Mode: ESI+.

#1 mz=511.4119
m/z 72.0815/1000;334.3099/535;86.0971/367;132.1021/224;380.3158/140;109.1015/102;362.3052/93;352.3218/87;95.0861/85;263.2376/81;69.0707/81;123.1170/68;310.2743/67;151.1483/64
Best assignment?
Small ions: 151.1483 C11H19+, 132.1021 C6H14NO2+, 123.1170 C9H15+, 109.1015 C8H13+, 95.0861 C7H11+, 86.0971 C5H12N+. Retention 47.7 min.

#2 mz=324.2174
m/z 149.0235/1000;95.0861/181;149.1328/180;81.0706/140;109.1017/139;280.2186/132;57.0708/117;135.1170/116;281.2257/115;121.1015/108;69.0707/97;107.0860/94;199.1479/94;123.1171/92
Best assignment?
Small ions: 149.1328 C11H17+, 135.1170 C10H15+, 123.1171 C9H15+, 121.1015 C9H13+, 109.1017 C8H13+, 107.0860 C8H11+, 95.0861 C7H11+. Retention 47.8 min.

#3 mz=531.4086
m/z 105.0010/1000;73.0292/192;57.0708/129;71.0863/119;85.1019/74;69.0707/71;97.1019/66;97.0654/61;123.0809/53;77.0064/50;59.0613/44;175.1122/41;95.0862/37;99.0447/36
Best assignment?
Small ions: 123.0809 C8H11O+, 97.0654 C6H9O+. Retention 47.8 min.

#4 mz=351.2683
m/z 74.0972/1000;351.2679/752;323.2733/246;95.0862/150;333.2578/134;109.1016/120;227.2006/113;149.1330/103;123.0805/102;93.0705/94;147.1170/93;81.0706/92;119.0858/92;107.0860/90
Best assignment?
Small ions: 149.1330 C11H17+, 147.1170 C11H15+, 123.0805 C8H11O+, 119.0858 C9H11+, 109.1016 C8H13+, 107.0860 C8H11+, 95.0862 C7H11+. Retention 47.8 min.

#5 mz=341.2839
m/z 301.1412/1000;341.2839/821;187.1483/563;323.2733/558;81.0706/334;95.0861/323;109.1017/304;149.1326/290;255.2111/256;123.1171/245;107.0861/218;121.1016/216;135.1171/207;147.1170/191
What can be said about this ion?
Small ions: 149.1326 C11H17+, 147.1170 C11H15+, 135.1171 C10H15+, 123.1171 C9H15+, 121.1016 C9H13+, 109.1017 C8H13+, 107.0861 C8H11+, 95.0861 C7H11+. Retention 47.7 min.

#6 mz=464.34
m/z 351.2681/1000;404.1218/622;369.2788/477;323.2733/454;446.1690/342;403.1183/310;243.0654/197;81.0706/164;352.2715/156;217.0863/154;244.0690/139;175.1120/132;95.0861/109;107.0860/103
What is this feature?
Small ions: 107.0860 C8H11+, 95.0861 C7H11+. Retention 47.8 min.

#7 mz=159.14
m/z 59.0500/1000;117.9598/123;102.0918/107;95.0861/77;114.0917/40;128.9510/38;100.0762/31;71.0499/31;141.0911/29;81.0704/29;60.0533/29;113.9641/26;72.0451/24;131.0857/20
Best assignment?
Not annotated. Retention 47.7 min.

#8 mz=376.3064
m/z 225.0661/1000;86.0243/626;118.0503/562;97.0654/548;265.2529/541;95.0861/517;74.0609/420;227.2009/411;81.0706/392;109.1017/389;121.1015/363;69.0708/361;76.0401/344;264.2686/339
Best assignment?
Small ions: 121.1015 C9H13+, 118.0503 C4H8NO3+, 109.1017 C8H13+, 97.0654 C6H9O+, 95.0861 C7H11+. Retention 47.8 min.

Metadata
Species: Aspergillus terreus
Mass spectrometer: Q Exactive
Study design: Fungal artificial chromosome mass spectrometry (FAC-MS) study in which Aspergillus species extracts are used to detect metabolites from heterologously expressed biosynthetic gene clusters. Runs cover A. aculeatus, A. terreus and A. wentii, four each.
Title: FAC-MS A terreus
Accession: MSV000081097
